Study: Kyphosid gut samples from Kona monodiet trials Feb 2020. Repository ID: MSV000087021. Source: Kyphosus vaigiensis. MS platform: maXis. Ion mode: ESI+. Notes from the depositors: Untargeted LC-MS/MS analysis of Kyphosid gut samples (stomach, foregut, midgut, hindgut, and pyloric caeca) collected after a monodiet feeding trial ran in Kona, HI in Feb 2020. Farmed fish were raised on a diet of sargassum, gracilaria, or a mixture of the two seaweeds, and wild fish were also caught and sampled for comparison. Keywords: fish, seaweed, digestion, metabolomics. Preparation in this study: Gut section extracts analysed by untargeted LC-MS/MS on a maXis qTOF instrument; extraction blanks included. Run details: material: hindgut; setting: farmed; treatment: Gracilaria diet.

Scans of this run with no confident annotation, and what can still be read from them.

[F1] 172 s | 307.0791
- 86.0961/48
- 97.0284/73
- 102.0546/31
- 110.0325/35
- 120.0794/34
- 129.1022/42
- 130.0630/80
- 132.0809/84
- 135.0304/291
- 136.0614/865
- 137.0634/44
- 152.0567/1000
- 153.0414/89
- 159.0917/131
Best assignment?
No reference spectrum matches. Ranked ion formulas (unconfirmed): C11H11N6O5+ (79% of fragment height). By mass alone: 159.0917 C10H11N2+, 132.0809 C9H10N+, 97.0284 C5H5O2+.

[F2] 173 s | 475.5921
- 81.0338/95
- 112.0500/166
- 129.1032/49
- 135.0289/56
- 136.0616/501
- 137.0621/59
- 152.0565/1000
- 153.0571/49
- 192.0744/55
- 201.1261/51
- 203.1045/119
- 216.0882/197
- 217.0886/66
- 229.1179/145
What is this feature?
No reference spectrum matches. Formula: undetermined. By mass alone: 136.0616 C5H6N5+, 112.0500 C4H6N3O+, 81.0338 C5H5O+.

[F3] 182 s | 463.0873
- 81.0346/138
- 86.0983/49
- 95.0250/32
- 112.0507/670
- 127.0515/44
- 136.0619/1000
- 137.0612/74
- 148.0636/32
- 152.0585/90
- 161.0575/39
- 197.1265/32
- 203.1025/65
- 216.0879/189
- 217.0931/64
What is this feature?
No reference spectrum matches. Formula: undetermined. By mass alone: 136.0619 C5H6N5+, 112.0507 C4H6N3O+.

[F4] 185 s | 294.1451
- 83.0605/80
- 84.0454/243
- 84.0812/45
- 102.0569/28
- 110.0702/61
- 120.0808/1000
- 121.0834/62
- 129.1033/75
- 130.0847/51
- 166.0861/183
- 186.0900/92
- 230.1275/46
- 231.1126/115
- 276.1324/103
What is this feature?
[M+H]+ of C14H19N3O4; probably Gln-Phe, NC(=O)CCC(N)C(=O)NC(Cc1ccccc1)C(=O)O or a near isomer.
Peak formulas, by exact mass: 83.0605 C4H7N2+ | 84.0454 C4H6NO+ | 84.0812 C5H10N+ | 120.0808 C8H10N+ loss of C6H10N2O4 | 166.0861 C9H12NO2+ loss of C5H8N2O2 | 231.1126 C13H15N2O2+ loss of CH5NO2
Chance of each structure for C14H19N3O4 [M+H]+: Gln-Phe, NC(=O)CCC(N)C(=O)NC(Cc1ccccc1)C(=O)O, p=0.74 | something else, p=0.26

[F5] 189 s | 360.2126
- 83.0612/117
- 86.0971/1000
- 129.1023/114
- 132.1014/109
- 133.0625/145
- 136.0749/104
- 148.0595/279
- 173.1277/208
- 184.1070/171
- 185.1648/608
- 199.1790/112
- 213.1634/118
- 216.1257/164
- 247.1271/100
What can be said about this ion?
Tentatively Leu-Val-Glu, CC(C)CC(N)C(=O)NC(C(=O)NC(CCC(=O)O)C(=O)O)C(C)C or a related isomer (C16H29N3O6, [M+H]+).
Peak formulas, by exact mass: 83.0612 C4H7N2+ | 86.0971 C5H12N+ | 129.1023 C6H13N2O+ | 132.1014 C6H14NO2+ | 133.0625 C7H7N3+• | 136.0749 C8H10NO+ | 148.0595 C5H10NO4+ | 173.1277 C8H17N2O2+ loss of C8H13NO4 | 184.1070 C8H14N3O2+ loss of C8H16O4 | 185.1648 C10H21N2O+ loss of C6H9NO5 | 216.1257 C13H16N2O+•
Chance of each structure for C16H29N3O6 [M+H]+: Leu-Val-Glu, CC(C)CC(N)C(=O)NC(C(=O)NC(CCC(=O)O)C(=O)O)C(C)C, p=0.07 | Ile-Val-Glu, CCC(C)C(N)C(=O)NC(C(=O)NC(CCC(=O)O)C(=O)O)C(C)C, p=0.06 | something else, p=0.87

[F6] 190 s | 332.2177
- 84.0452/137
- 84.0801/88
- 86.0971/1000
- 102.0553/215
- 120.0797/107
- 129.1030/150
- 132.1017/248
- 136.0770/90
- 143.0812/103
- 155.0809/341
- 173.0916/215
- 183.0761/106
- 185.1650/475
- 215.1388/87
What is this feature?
Ion formula probably C15H30N3O5+.
Peak formulas, by exact mass: 84.0452 C4H6NO+ | 84.0801 C5H10N+ | 86.0971 C5H12N+ | 102.0553 C4H8NO2+ | 129.1030 C6H13N2O+ | 132.1017 C6H14NO2+ | 143.0812 C6H11N2O2+ loss of C9H19NO3 | 155.0809 C7H11N2O2+ loss of C8H19NO3 | 173.0916 C7H13N2O3+ loss of C8H17NO2 | 185.1650 C10H21N2O+ loss of C5H9NO4 | 215.1388 C10H19N2O3+ loss of C5H11NO2
Chance of each structure for C15H29N3O5 [M+H]+: Marimastat, CNC(=O)C(NC(=O)C(CC(C)C)C(O)C(=O)NO)C(C)(C)C, p=0.23 | Ile-Ser-Ile, CCC(C)C(N)C(=O)NC(CO)C(=O)NC(C(=O)O)C(C)CC, p=0.07 | Leu-Val-Thr, CC(C)CC(N)C(=O)NC(C(=O)NC(C(=O)O)C(C)O)C(C)C, p=0.07 | Val-Ile-Thr, CCC(C)C(NC(=O)C(N)C(C)C)C(=O)NC(C(=O)O)C(C)O, p=0.05 | something else, p=0.58

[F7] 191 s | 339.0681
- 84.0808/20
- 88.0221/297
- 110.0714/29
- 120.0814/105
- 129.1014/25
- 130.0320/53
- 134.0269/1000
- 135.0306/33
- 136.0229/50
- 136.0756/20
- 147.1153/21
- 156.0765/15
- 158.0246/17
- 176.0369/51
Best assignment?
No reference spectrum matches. Ranked ion formulas (unconfirmed): C14H16ClN4O2S+ (80% of fragment height). By mass alone: 120.0814 C8H10N+.

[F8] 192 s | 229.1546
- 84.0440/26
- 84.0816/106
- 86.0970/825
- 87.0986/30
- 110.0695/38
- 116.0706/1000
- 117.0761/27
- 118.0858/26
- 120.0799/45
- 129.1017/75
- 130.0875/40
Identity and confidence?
Tentatively H-Ile-Pro-OH, CCC(C)C(N)C(=O)N1CCCC1C(=O)O or a related isomer (C11H20N2O3, [M+H]+).
Peak formulas, by exact mass: 84.0816 C5H10N+ loss of C6H11NO3 | 86.0970 C5H12N+ loss of C6H9NO3 | 116.0706 C5H10NO2+ loss of C6H11NO | 120.0799 C8H10N+ loss of C3H11NO3 | 129.1017 C6H13N2O+ loss of C5H8O2
Chance of each structure for C11H20N2O3 [M+H]+: H-Ile-Pro-OH, CCC(C)C(N)C(=O)N1CCCC1C(=O)O, p=0.18 | Leucylproline, CC(C)CC(N)C(=O)N1CCCC1C(=O)O, p=0.14 | something else, p=0.68

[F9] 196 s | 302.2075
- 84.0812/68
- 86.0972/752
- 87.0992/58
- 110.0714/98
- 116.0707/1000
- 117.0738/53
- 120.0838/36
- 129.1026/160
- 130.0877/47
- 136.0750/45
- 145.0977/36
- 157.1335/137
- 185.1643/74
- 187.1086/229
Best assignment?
Likely formula C14H27N3O4 ([M+H]+, ion C14H28N3O4+).
Peak formulas, by exact mass: 84.0812 C5H10N+ | 86.0972 C5H12N+ | 110.0714 C5H8N3+ loss of C9H20O4 | 116.0707 C5H10NO2+ loss of C9H18N2O2 | 129.1026 C6H13N2O+ loss of C8H15NO3 | 136.0750 C8H10NO+ loss of C6H18N2O3 | 157.1335 C8H17N2O+ loss of C6H11NO3 | 185.1643 C10H21N2O+ loss of C4H7NO3 | 187.1086 C8H15N2O3+ loss of C6H13NO
Chance of each structure for C14H27N3O4 [M+H]+: Leu-Ala-Val, CC(C)CC(N)C(=O)NC(C)C(=O)NC(C(=O)O)C(C)C, p=0.16 | Ile-Gly-Ile, CCC(C)C(N)C(=O)NCC(=O)NC(C(=O)O)C(C)CC, p=0.14 | Ile-Ala-Val, CCC(C)C(N)C(=O)NC(C)C(=O)NC(C(=O)O)C(C)C, p=0.09 | Ala-Ile-Val, CCC(C)C(NC(=O)C(C)N)C(=O)NC(C(=O)O)C(C)C, p=0.06 | Ala-Leu-Val, CC(C)CC(NC(=O)C(C)N)C(=O)NC(C(=O)O)C(C)C, p=0.05 | something else, p=0.50

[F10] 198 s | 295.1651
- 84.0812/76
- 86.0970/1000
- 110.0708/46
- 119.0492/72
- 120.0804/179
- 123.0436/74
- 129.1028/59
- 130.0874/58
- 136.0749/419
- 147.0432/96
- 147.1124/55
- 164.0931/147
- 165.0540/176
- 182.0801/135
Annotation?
Tentatively H-Leu-Tyr-OH, CC(C)CC(N)C(=O)NC(Cc1ccc(O)cc1)C(=O)O or a related isomer (C15H22N2O4, [M+H]+).
Peak formulas, by exact mass: 84.0812 C5H10N+ | 86.0970 C5H12N+ | 119.0492 C8H7O+ loss of C7H16N2O3 | 120.0804 C8H10N+ loss of C7H13NO4 | 123.0436 C7H7O2+ loss of C8H16N2O2 | 129.1028 C6H13N2O+ loss of C9H10O3 | 136.0749 C8H10NO+ loss of C7H13NO3 | 147.0432 C9H7O2+ loss of C6H16N2O2 | 147.1124 C6H15N2O2+ loss of C9H8O2 | 165.0540 C9H9O3+ loss of C6H14N2O
Chance of each structure for C15H22N2O4 [M+H]+: H-Leu-Tyr-OH, CC(C)CC(N)C(=O)NC(Cc1ccc(O)cc1)C(=O)O, p=0.56 | Ile-Tyr, CCC(C)C(N)C(=O)NC(Cc1ccc(O)cc1)C(=O)O, p=0.09 | something else, p=0.35

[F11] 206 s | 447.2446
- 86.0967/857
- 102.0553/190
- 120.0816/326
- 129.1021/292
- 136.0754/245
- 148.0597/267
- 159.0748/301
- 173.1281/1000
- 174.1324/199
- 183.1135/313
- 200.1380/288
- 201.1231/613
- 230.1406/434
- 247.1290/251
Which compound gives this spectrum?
Likely formula C19H34N4O8 ([M+H]+, ion C19H35N4O8+).
Peak formulas, by exact mass: 86.0967 C5H12N+ | 102.0553 C4H8NO2+ | 120.0816 C8H10N+ | 129.1021 C6H13N2O+ | 136.0754 C8H10NO+ | 148.0597 C5H10NO4+ | 173.1281 C8H17N2O2+ | 183.1135 C9H15N2O2+ | 201.1231 C9H17N2O3+ | 230.1406 C14H18N2O+• | 247.1290 C10H19N2O5+

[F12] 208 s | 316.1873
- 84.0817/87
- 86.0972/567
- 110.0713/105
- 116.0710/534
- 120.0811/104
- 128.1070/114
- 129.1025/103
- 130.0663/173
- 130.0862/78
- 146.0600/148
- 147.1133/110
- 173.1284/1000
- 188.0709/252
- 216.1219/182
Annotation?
Likely formula C14H25N3O5 ([M+H]+, ion C14H26N3O5+). A better scan would help confirm this.
Peak formulas, by exact mass: 84.0817 C5H10N+ | 86.0972 C5H12N+ | 110.0713 C5H8N3+ | 116.0710 C5H10NO2+ | 120.0811 C8H10N+ loss of C6H16N2O5 | 128.1070 C7H14NO+ loss of C7H12N2O4 | 129.1025 C6H13N2O+ loss of C8H13NO4 | 130.0862 C6H12NO2+ loss of C8H14N2O3 | 146.0600 C9H8NO+ loss of C5H18N2O4 | 147.1133 C6H15N2O2+ loss of C8H11NO3 | 173.1284 C8H17N2O2+ loss of C6H9NO3 | 188.0709 C11H10NO2+ loss of C3H16N2O3

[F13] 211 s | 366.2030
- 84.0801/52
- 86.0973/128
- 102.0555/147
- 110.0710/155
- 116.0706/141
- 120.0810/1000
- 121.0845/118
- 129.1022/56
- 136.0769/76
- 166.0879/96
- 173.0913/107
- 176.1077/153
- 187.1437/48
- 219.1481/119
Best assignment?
Ion formula probably C18H28N3O5+.
Peak formulas, by exact mass: 84.0801 C5H10N+ | 86.0973 C5H12N+ | 102.0555 C4H8NO2+ | 110.0710 C5H8N3+ | 116.0706 C5H10NO2+ | 120.0810 C8H10N+ | 129.1022 C6H13N2O+ | 173.0913 C7H13N2O3+ loss of C11H15NO2 | 176.1077 C11H14NO+ loss of C7H14N2O4 | 187.1437 C9H19N2O2+ loss of C9H9NO3
Chance of each structure for C18H27N3O5 [M+H]+: Phe-Leu-Ser, CC(C)CC(NC(=O)C(N)Cc1ccccc1)C(=O)NC(CO)C(=O)O, p=0.10 | Leu-Ser-Phe, CC(C)CC(N)C(=O)NC(CO)C(=O)NC(Cc1ccccc1)C(=O)O, p=0.06 | Leu-Phe-Ser, CC(C)CC(N)C(=O)NC(Cc1ccccc1)C(=O)NC(CO)C(=O)O, p=0.05 | Phe-Ile-Ser, CCC(C)C(NC(=O)C(N)Cc1ccccc1)C(=O)NC(CO)C(=O)O, p=0.05 | Val-Thr-Phe, CC(C)C(N)C(=O)NC(C(=O)NC(Cc1ccccc1)C(=O)O)C(C)O, p=0.04 | something else, p=0.70

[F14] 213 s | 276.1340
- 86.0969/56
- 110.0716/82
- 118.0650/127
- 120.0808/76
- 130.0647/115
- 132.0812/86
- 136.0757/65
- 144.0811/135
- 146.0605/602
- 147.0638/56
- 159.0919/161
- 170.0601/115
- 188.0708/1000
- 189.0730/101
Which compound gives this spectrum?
[M+H]+ of C14H17N3O3; probably Alanyl-tryptophan, CC(N)C(=O)NC(Cc1c[nH]c2ccccc12)C(=O)O or a near isomer.
Peak formulas, by exact mass: 86.0969 C5H12N+ loss of C9H6N2O3 | 110.0716 C5H8N3+ loss of C9H10O3 | 118.0650 C8H8N+ loss of C6H10N2O3 | 120.0808 C8H10N+ loss of C6H8N2O3 | 130.0647 C9H8N+ loss of C5H10N2O3 | 132.0812 C9H10N+ loss of C5H8N2O3 | 136.0757 C8H10NO+ loss of C6H8N2O2 | 144.0811 C10H10N+ loss of C4H8N2O3 | 146.0605 C9H8NO+ loss of C5H10N2O2 | 159.0919 C10H11N2+ loss of C4H7NO3 | 170.0601 C11H8NO+ loss of C3H10N2O2 | 188.0708 C11H10NO2+ loss of C3H8N2O
Chance of each structure for C14H17N3O3 [M+H]+: Alanyl-tryptophan, CC(N)C(=O)NC(Cc1c[nH]c2ccccc12)C(=O)O, p=0.71 | something else, p=0.29

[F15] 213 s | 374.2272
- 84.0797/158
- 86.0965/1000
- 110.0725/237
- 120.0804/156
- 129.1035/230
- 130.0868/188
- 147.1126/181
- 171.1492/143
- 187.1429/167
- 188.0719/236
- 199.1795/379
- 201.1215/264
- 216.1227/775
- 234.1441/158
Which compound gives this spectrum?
Ion formula probably C17H32N3O6+. A better scan would help confirm this.
Peak formulas, by exact mass: 86.0965 C5H12N+ | 120.0804 C8H10N+ | 130.0868 C6H12NO2+ | 147.1126 C6H15N2O2+ | 171.1492 C9H19N2O+ | 199.1795 C11H23N2O+ loss of C6H9NO5 | 216.1227 C10H18NO4+ loss of C7H14N2O2 | 234.1441 C9H20N3O4+ loss of C8H12O2
Chance of each structure for C17H31N3O6 [M+H]+: Ile-Ile-Glu, CCC(C)C(N)C(=O)NC(C(=O)NC(CCC(=O)O)C(=O)O)C(C)CC, p=0.12 | Leu-Leu-Glu, CC(C)CC(N)C(=O)NC(CC(C)C)C(=O)NC(CCC(=O)O)C(=O)O, p=0.09 | Ile-Leu-Glu, CCC(C)C(N)C(=O)NC(CC(C)C)C(=O)NC(CCC(=O)O)C(=O)O, p=0.05 | Leu-Ile-Glu, CCC(C)C(NC(=O)C(N)CC(C)C)C(=O)NC(CCC(=O)O)C(=O)O, p=0.04 | something else, p=0.70

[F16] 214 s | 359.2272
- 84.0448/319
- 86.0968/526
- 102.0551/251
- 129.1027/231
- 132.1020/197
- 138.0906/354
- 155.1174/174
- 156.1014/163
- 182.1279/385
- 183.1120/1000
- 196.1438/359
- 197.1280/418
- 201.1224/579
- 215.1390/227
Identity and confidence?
Likely formula C16H30N4O5 ([M+H]+, ion C16H31N4O5+).
Peak formulas, by exact mass: 84.0448 C4H6NO+ | 86.0968 C5H12N+ | 102.0551 C4H8NO2+ | 129.1027 C6H13N2O+ | 132.1020 C6H14NO2+ | 138.0906 C8H12NO+ | 155.1174 C8H15N2O+ | 156.1014 C8H14NO2+ | 182.1279 C9H16N3O+ loss of C7H15NO4 | 183.1120 C9H15N2O2+ loss of C7H16N2O3 | 196.1438 C10H18N3O+ loss of C6H13NO4 | 197.1280 C10H17N2O2+ loss of C6H14N2O3 | 201.1224 C9H17N2O3+ loss of C7H14N2O2 | 215.1390 C10H19N2O3+ loss of C6H12N2O2

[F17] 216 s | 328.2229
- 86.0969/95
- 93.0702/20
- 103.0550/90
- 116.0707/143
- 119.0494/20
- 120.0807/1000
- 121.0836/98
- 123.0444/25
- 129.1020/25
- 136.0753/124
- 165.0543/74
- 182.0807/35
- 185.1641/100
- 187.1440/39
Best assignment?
Likely formula C16H29N3O4 ([M+H]+, ion C16H30N3O4+). A better scan would help confirm this.
Peak formulas, by exact mass: 86.0969 C5H12N+ | 103.0550 C8H7+ | 116.0707 C5H10NO2+ | 120.0807 C8H10N+ | 136.0753 C8H10NO+ loss of C8H20N2O3 | 165.0543 C9H9O3+ loss of C7H21N3O | 185.1641 C10H21N2O+ loss of C6H9NO3

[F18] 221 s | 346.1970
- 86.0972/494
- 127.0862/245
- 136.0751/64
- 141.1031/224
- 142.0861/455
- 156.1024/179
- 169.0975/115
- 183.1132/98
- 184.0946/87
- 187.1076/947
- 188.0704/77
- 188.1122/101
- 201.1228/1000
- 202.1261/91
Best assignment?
Tentatively Leu-Asp-Val, CC(C)CC(N)C(=O)NC(CC(=O)O)C(=O)NC(C(=O)O)C(C)C or a related isomer (C15H27N3O6, [M+H]+).
Peak formulas, by exact mass: 86.0972 C5H12N+ | 127.0862 C6H11N2O+ | 136.0751 C8H10NO+ | 141.1031 C7H13N2O+ | 142.0861 C7H12NO2+ | 156.1024 C8H14NO2+ loss of C7H14N2O4 | 169.0975 C8H13N2O2+ loss of C7H15NO4 | 183.1132 C9H15N2O2+ loss of C6H13NO4 | 187.1076 C8H15N2O3+ loss of C7H13NO3 | 188.0704 C11H10NO2+ loss of C4H18N2O4 | 201.1228 C9H17N2O3+ loss of C6H11NO3

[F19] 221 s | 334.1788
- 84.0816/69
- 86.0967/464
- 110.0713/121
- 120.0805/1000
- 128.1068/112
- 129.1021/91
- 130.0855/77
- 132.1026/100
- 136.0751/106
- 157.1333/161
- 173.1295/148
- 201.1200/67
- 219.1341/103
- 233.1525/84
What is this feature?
Likely formula C14H27N3O4S ([M+H]+, ion C14H28N3O4S+). A better scan would help confirm this.
Peak formulas, by exact mass: 84.0816 C5H10N+ | 86.0967 C5H12N+ | 110.0713 C5H8N3+ | 120.0805 C8H10N+ | 128.1068 C7H14NO+ | 129.1021 C6H13N2O+ | 130.0855 C6H12NO2+ | 132.1026 C6H14NO2+ | 136.0751 C8H10NO+ loss of C6H18N2O3S | 157.1333 C8H17N2O+ loss of C6H11NO3S | 219.1341 C9H19N2O4+ loss of C5H9NS
Chance of each structure for C14H27N3O4S [M+H]+: Ala-Ile-Met, CCC(C)C(NC(=O)C(C)N)C(=O)NC(CCSC)C(=O)O, p=0.26 | Ala-Leu-Met, CSCCC(NC(=O)C(CC(C)C)NC(=O)C(C)N)C(=O)O, p=0.07 | something else, p=0.67

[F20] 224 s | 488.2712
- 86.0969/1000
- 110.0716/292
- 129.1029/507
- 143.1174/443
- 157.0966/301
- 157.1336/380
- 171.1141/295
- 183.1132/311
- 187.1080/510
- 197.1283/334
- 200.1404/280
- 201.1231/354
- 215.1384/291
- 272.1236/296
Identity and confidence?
Likely formula C21H37N5O8 ([M+H]+, ion C21H38N5O8+). A better scan would help confirm this.
Peak formulas, by exact mass: 86.0969 C5H12N+ | 110.0716 C5H8N3+ | 129.1029 C6H13N2O+ | 143.1174 C7H15N2O+ | 157.0966 C7H13N2O2+ | 157.1336 C8H17N2O+ | 183.1132 C9H15N2O2+ | 187.1080 C8H15N2O3+ | 197.1283 C10H17N2O2+ | 201.1231 C9H17N2O3+ | 215.1384 C10H19N2O3+ | 272.1236 C11H18N3O5+

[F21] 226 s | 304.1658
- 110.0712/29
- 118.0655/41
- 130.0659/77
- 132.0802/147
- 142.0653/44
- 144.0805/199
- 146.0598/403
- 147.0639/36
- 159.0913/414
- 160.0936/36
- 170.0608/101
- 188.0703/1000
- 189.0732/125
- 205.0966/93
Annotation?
Tentatively Val-trp, CC(C)C(N)C(=O)NC(Cc1c[nH]c2ccccc12)C(=O)O or a related isomer (C16H21N3O3, [M+H]+).
Peak formulas, by exact mass: 118.0655 C8H8N+ loss of C8H14N2O3 | 130.0659 C9H8N+ loss of C7H14N2O3 | 132.0802 C9H10N+ loss of C7H12N2O3 | 142.0653 C10H8N+ loss of C6H14N2O3 | 144.0805 C10H10N+ loss of C6H12N2O3 | 146.0598 C9H8NO+ loss of C7H14N2O2 | 159.0913 C10H11N2+ loss of C6H11NO3 | 170.0608 C11H8NO+ loss of C5H14N2O2 | 188.0703 C11H10NO2+ loss of C5H12N2O | 205.0966 C11H13N2O2+ loss of C5H9NO
Chance of each structure for C16H21N3O3 [M+H]+: Val-trp, CC(C)C(N)C(=O)NC(Cc1c[nH]c2ccccc12)C(=O)O, p=0.63 | 2-(2-aminopentanoylamino)-3-(1H-indol-3-yl)propanoic acid, CCCC(N)C(=O)NC(Cc1c[nH]c2ccccc12)C(=O)O, p=0.07 | tryptophylvaline, CC(C)C(NC(=O)C(N)Cc1c[nH]c2ccccc12)C(=O)O, p=0.04 | something else, p=0.26

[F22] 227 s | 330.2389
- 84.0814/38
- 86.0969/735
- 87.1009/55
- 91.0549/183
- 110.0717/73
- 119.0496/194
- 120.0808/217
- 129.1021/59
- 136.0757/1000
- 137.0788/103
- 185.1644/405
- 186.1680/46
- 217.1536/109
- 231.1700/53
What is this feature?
Tentatively Ile-Val-Val, CCC(C)C(N)C(=O)NC(C(=O)NC(C(=O)O)C(C)C)C(C)C or a related isomer (C16H31N3O4, [M+H]+).
Peak formulas, by exact mass: 86.0969 C5H12N+ | 91.0549 C7H7+ | 110.0717 C5H8N3+ | 119.0496 C8H7O+ | 120.0808 C8H10N+ | 129.1021 C6H13N2O+ | 136.0757 C8H10NO+ loss of C8H22N2O3 | 185.1644 C10H21N2O+ loss of C6H11NO3 | 231.1700 C11H23N2O3+ loss of C5H9NO
Chance of each structure for C16H31N3O4 [M+H]+: Ile-Val-Val, CCC(C)C(N)C(=O)NC(C(=O)NC(C(=O)O)C(C)C)C(C)C, p=0.17 | Leu-Val-Val, CC(C)CC(N)C(=O)NC(C(=O)NC(C(=O)O)C(C)C)C(C)C, p=0.09 | Val-Leu-Val, CC(C)CC(NC(=O)C(N)C(C)C)C(=O)NC(C(=O)O)C(C)C, p=0.03 | something else, p=0.71

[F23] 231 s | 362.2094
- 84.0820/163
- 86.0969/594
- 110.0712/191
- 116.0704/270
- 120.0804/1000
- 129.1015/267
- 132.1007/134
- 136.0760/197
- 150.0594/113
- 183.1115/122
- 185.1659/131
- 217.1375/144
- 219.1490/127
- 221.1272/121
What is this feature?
Likely formula C19H27N3O4 ([M+H]+, ion C19H28N3O4+). A better scan would help confirm this.
Peak formulas, by exact mass: 86.0969 C5H12N+ | 110.0712 C5H8N3+ | 116.0704 C5H10NO2+ | 120.0804 C8H10N+ | 129.1015 C6H13N2O+ | 136.0760 C8H10NO+ | 219.1490 C13H19N2O+ loss of C6H9NO3
Chance of each structure for C19H27N3O4 [M+H]+: Phe-Pro-Val, CC(C)C(NC(=O)C1CCCN1C(=O)C(N)Cc1ccccc1)C(=O)O, p=0.43 | something else, p=0.57

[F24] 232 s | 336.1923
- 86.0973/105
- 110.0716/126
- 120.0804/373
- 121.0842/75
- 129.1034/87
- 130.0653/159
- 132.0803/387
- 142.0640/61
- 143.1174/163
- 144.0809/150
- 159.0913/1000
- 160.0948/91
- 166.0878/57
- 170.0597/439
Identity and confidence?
Tentatively Phe-Ile-Gly, CCC(C)C(NC(=O)C(N)Cc1ccccc1)C(=O)NCC(=O)O or a related isomer (C17H25N3O4, [M+H]+). A better scan would help confirm this.
Peak formulas, by exact mass: 86.0973 C5H12N+ | 110.0716 C5H8N3+ | 120.0804 C8H10N+ | 130.0653 C9H8N+ | 132.0803 C9H10N+ | 143.1174 C7H15N2O+ loss of C10H11NO3 | 144.0809 C10H10N+ loss of C7H16N2O4 | 159.0913 C10H11N2+ loss of C7H15NO4 | 170.0597 C11H8NO+ loss of C6H18N2O3
Chance of each structure for C17H25N3O4 [M+H]+: Phe-Leu-Gly, CC(C)CC(NC(=O)C(N)Cc1ccccc1)C(=O)NCC(=O)O, p=0.08 | Phe-Ile-Gly, CCC(C)C(NC(=O)C(N)Cc1ccccc1)C(=O)NCC(=O)O, p=0.07 | something else, p=0.85

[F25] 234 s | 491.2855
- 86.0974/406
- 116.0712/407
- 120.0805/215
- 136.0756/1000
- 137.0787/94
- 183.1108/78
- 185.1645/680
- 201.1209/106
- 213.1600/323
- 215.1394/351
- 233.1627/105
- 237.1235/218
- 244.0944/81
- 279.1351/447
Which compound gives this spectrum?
Likely formula C25H38N4O6 ([M+H]+, ion C25H39N4O6+).
Peak formulas, by exact mass: 86.0974 C5H12N+ | 116.0712 C5H10NO2+ | 120.0805 C8H10N+ | 136.0756 C8H10NO+ | 185.1645 C10H21N2O+ | 213.1600 C11H21N2O2+ | 215.1394 C10H19N2O3+ | 237.1235 C12H17N2O3+ | 279.1351 C14H19N2O4+

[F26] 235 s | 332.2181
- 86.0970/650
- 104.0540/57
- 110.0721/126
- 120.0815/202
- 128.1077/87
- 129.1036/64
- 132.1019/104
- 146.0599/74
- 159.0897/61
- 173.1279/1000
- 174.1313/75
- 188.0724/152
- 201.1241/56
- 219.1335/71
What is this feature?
Likely formula C15H29N3O5 ([M+H]+, ion C15H30N3O5+). A better scan would help confirm this.
Peak formulas, by exact mass: 86.0970 C5H12N+ | 110.0721 C5H8N3+ | 120.0815 C8H10N+ | 128.1077 C7H14NO+ | 132.1019 C6H14NO2+ | 146.0599 C9H8NO+ loss of C6H22N2O4 | 173.1279 C8H17N2O2+ loss of C7H13NO3 | 201.1241 C9H17N2O3+ loss of C6H13NO2 | 219.1335 C9H19N2O4+ loss of C6H11NO
Chance of each structure for C15H29N3O5 [M+H]+: Ile-Ser-Ile, CCC(C)C(N)C(=O)NC(CO)C(=O)NC(C(=O)O)C(C)CC, p=0.10 | Leu-Ser-Leu, CC(C)CC(N)C(=O)NC(CO)C(=O)NC(CC(C)C)C(=O)O, p=0.05 | Ile-Ser-Leu, CCC(C)C(N)C(=O)NC(CO)C(=O)NC(CC(C)C)C(=O)O, p=0.04 | Leu-Ser-Ile, CCC(C)C(NC(=O)C(CO)NC(=O)C(N)CC(C)C)C(=O)O, p=0.04 | something else, p=0.77

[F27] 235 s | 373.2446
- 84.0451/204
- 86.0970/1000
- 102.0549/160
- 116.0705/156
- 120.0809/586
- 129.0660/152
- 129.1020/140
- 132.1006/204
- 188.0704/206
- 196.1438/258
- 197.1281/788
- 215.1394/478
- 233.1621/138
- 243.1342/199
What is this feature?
Likely formula C17H32N4O5 ([M+H]+, ion C17H33N4O5+).
Peak formulas, by exact mass: 84.0451 C4H6NO+ | 86.0970 C5H12N+ | 102.0549 C4H8NO2+ | 116.0705 C5H10NO2+ | 120.0809 C8H10N+ | 129.0660 C5H9N2O2+ | 129.1020 C6H13N2O+ | 188.0704 C11H10NO2+ loss of C6H23N3O3 | 196.1438 C10H18N3O+ loss of C7H15NO4 | 197.1281 C10H17N2O2+ loss of C7H16N2O3 | 215.1394 C10H19N2O3+ loss of C7H14N2O2 | 243.1342 C11H19N2O4+ loss of C6H14N2O

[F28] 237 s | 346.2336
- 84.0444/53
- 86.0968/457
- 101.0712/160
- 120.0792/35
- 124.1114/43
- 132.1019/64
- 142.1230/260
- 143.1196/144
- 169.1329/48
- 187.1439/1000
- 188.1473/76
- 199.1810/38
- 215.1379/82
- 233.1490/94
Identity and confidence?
Tentatively Thr-Leu-Ile, CCC(C)C(NC(=O)C(CC(C)C)NC(=O)C(N)C(C)O)C(=O)O or a related isomer (C16H31N3O5, [M+H]+).
Peak formulas, by exact mass: 84.0444 C4H6NO+ | 86.0968 C5H12N+ | 101.0712 C4H9N2O+ | 124.1114 C8H14N+ | 132.1019 C6H14NO2+ | 142.1230 C8H16NO+ | 169.1329 C9H17N2O+ loss of C7H15NO4 | 187.1439 C9H19N2O2+ loss of C7H13NO3 | 233.1490 C10H21N2O4+ loss of C6H11NO
Chance of each structure for C16H31N3O5 [M+H]+: Thr-Ile-Leu, CCC(C)C(NC(=O)C(N)C(C)O)C(=O)NC(CC(C)C)C(=O)O, p=0.10 | Thr-Ile-Ile, CCC(C)C(NC(=O)C(NC(=O)C(N)C(C)O)C(C)CC)C(=O)O, p=0.08 | Thr-Leu-Ile, CCC(C)C(NC(=O)C(CC(C)C)NC(=O)C(N)C(C)O)C(=O)O, p=0.05 | Thr-Leu-Leu, CC(C)CC(NC(=O)C(CC(C)C)NC(=O)C(N)C(C)O)C(=O)O, p=0.04 | something else, p=0.73

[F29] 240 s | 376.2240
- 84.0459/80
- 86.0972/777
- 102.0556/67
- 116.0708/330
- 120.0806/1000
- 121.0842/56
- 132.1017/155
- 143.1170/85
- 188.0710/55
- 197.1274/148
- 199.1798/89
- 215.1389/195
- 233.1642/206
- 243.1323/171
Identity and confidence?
Tentatively Leu-Phe-Pro, CC(C)CC(N)C(=O)NC(Cc1ccccc1)C(=O)N1CCCC1C(=O)O or a related isomer (C20H29N3O4, [M+H]+).
Peak formulas, by exact mass: 86.0972 C5H12N+ | 102.0556 C4H8NO2+ | 116.0708 C5H10NO2+ | 120.0806 C8H10N+ | 132.1017 C6H14NO2+ | 143.1170 C7H15N2O+ | 188.0710 C11H10NO2+ loss of C9H20N2O2 | 199.1798 C11H23N2O+ loss of C9H7NO3 | 215.1389 C10H19N2O3+ loss of C10H11NO | 233.1642 C14H21N2O+ loss of C6H9NO3
Chance of each structure for C20H29N3O4 [M+H]+: Leu-Phe-Pro, CC(C)CC(N)C(=O)NC(Cc1ccccc1)C(=O)N1CCCC1C(=O)O, p=0.24 | Ile-Phe-Pro, CCC(C)C(N)C(=O)NC(Cc1ccccc1)C(=O)N1CCCC1C(=O)O, p=0.09 | Phe-Leu-Pro, CC(C)CC(NC(=O)C(N)Cc1ccccc1)C(=O)N1CCCC1C(=O)O, p=0.04 | Phe-Ile-Pro, CCC(C)C(NC(=O)C(N)Cc1ccccc1)C(=O)N1CCCC1C(=O)O, p=0.04 | something else, p=0.59
